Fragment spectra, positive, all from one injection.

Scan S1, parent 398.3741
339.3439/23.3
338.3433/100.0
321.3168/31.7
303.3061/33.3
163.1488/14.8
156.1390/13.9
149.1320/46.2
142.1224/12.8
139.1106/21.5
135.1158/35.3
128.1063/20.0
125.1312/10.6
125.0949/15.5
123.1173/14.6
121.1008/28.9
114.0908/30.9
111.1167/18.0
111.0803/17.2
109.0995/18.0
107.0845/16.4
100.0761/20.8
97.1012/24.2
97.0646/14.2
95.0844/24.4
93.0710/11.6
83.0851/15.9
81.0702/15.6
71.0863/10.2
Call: By mass alone: 163.1488 C12H19+, 156.1390 C9H18NO+, 149.1320 C11H17+, 125.1312 C9H17+, 123.1173 C9H15+, 121.1008 C9H13+, 111.1167 C8H15+, 97.1012 C7H13+, 93.0710 C7H9+, 83.0851 C6H11+, 81.0702 C6H9+, 71.0863 C5H11+. Candidate ion formulas, none certain: C23H48N3O2+ (95% of fragment height). RT = 9.2 min

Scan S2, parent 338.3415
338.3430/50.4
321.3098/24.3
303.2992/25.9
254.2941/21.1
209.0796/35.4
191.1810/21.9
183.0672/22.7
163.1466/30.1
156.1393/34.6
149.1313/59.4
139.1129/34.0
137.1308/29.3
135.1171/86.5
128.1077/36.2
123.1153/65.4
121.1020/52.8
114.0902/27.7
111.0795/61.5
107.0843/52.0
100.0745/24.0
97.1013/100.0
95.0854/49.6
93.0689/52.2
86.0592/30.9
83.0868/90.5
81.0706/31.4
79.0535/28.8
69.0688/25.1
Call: C22H44NO+; most likely C22H43NO as [M+H]+. No structure assigned. RT = 9.7 min.
Annotated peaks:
- m/z 338.3430 precursor
- m/z 163.1466 C12H19+ loss of C10H25NO
- m/z 149.1313 C11H17+ loss of C11H27NO
- m/z 137.1308 C10H17+
- m/z 135.1171 C10H15+
- m/z 128.1077 C7H14NO+
- m/z 123.1153 C9H15+
- m/z 121.1020 C9H13+
- m/z 114.0902 C6H12NO+
- m/z 111.0795 C7H11O+
- m/z 107.0843 C8H11+
- m/z 100.0745 C5H10NO+
- m/z 97.1013 C7H13+
- m/z 95.0854 C7H11+
- m/z 93.0689 C7H9+
- m/z 86.0592 C4H8NO+
- m/z 81.0706 C6H9+
- m/z 79.0535 C6H7+
- m/z 69.0688 C5H9+

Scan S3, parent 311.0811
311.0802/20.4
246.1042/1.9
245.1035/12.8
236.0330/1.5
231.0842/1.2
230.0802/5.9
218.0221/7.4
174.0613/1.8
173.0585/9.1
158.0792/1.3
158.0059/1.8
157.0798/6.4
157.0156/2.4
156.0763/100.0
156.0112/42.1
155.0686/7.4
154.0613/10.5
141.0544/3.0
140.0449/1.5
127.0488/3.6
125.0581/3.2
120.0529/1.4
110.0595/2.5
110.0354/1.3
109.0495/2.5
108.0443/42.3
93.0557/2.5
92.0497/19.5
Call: [M+H]+ of C12H14N4O4S, probably Sulfadimethoxine, COc1cc(NS(=O)(=O)c2ccc(N)cc2)nc(OC)n1. RT = 3.8 min.
Chance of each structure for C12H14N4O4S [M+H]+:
- 0.79 Sulfadimethoxine, COc1cc(NS(=O)(=O)c2ccc(N)cc2)nc(OC)n1
- 0.09 sulphamoprine, COc1cc(OC)nc(NS(=O)(=O)c2ccc(N)cc2)n1
- 0.05 Sulfadoxine, COc1ncnc(NS(=O)(=O)c2ccc(N)cc2)c1OC
- 0.07 none of these
Annotated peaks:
- m/z 311.0802 precursor
- m/z 245.1035 C12H13N4O2+ loss of H2O2S
- m/z 218.0221 C6H8N3O4S+ (piece *S(=O)(=O)Nc1cc(OC)nc(OC)n1)
- m/z 156.0763 C6H10N3O2+ (piece *Nc1cc(OC)nc(OC)n1)
- m/z 156.0112 C6H6NO2S+ (piece *S(=O)(=O)c1ccc(N)cc1)
- m/z 154.0613 C6H8N3O2+ (piece *Nc1cc(OC)nc(OC)n1)
- m/z 108.0443 C6H6NO+
- m/z 92.0497 C6H6N+ (piece *c1ccc(N)cc1)

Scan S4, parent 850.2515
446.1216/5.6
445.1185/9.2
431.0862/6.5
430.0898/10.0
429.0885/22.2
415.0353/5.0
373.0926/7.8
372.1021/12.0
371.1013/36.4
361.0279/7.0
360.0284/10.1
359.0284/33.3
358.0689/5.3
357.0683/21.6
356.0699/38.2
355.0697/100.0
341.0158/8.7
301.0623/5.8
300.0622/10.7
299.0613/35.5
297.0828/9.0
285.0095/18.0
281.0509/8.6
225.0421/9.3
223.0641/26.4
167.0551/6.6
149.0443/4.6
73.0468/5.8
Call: Reads as siloxane background ion. RT = 10.2 min

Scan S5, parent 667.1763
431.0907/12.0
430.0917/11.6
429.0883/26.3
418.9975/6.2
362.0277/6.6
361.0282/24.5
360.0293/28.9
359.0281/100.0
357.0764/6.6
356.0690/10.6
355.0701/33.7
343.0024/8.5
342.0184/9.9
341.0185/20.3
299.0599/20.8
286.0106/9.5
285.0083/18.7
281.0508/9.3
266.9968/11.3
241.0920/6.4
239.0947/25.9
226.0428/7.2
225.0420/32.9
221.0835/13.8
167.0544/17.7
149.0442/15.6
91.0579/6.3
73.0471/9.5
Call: Reads as siloxane background ion. RT = 9.3 min

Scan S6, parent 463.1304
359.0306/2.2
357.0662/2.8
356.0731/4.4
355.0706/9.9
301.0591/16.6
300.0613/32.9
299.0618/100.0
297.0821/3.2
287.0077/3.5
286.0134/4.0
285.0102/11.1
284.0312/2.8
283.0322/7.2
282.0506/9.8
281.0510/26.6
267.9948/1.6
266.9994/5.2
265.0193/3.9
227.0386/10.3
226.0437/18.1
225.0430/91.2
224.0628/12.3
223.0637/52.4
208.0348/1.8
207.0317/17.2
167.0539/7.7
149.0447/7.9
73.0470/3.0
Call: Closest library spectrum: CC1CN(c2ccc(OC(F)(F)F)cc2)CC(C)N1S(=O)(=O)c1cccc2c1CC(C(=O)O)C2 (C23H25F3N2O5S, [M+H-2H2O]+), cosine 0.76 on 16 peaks; too weak to name it. RT = 7.6 min

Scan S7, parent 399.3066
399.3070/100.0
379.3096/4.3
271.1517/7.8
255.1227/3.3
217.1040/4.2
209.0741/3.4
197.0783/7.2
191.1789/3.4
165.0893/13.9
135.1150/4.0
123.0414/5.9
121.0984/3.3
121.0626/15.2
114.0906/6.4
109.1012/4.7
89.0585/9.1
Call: By mass alone: 109.1012 C8H13+, 89.0585 C4H9O2+. Often a marker: 89.0585 (polyethylene glycol unit); isomers are possible. RT = 10.1 min

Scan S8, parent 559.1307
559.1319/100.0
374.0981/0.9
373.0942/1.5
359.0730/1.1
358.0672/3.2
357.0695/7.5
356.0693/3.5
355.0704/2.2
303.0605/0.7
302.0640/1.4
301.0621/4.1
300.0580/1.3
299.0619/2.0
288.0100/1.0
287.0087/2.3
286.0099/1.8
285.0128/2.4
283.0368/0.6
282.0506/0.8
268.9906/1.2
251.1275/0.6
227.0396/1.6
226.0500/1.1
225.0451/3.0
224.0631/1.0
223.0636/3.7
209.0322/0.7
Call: Reads as siloxane background ion. This scan alone may not settle the call. RT = 8.3 min

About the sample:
Acquired on: maXis
This injection: run type: blank
Dataset: Urine Storage Study 5.16.22
Accession: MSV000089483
